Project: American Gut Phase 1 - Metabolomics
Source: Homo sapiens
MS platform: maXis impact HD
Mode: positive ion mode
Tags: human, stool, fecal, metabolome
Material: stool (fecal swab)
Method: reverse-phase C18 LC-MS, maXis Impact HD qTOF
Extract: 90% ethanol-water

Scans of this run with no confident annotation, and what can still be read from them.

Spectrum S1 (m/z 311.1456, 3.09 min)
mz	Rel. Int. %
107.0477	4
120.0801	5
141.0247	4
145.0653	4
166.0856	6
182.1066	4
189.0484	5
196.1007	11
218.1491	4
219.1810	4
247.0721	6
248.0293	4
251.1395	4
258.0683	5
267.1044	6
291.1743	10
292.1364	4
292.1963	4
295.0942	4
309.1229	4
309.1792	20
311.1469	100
Low-mass fragments fit 120.0801 C8H10N+.

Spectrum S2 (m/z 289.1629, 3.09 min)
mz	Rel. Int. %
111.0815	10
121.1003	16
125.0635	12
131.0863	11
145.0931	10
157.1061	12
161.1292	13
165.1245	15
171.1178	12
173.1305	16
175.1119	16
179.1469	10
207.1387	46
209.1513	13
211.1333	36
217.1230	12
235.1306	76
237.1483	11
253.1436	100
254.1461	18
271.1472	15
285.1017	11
Losses from the precursor: 3 H2O to 235.1306. Low-mass fragments fit 121.1003 C9H13+.

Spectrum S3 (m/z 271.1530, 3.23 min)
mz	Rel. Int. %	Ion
81.0698	9	C6H9+
83.0854	19	C6H11+
93.0670	7
97.1000	16
107.0847	10	C8H11+
121.1039	5
125.0942	27
129.0717	6
147.1164	10	C11H15+
153.0915	13	C9H13O2+
161.0921	5
171.1000	6
189.1138	12
191.1427	5	C13H19O+
193.1237	24
207.1348	8
211.1317	38	C12H19O3+
226.1869	6
235.1298	12
253.1429	54	C14H21O4+
254.1443	15
271.1530	100	C14H23O5+ precursor
Ion formula probably C14H23O5+. Confidence 0.61.
Candidates for C14H22O5 [M+H]+, with the chance of each: CC(=O)OC1OC2(C)CCC3C(C)CCCC13OO2 (7%); CC1CCC2C(C)OOC3OC4(C)CCC1C32OO4 (5%); CC1CCC2CC(O)OC3OC4(C)CCC1C23OO4 (3%); something else (85%)
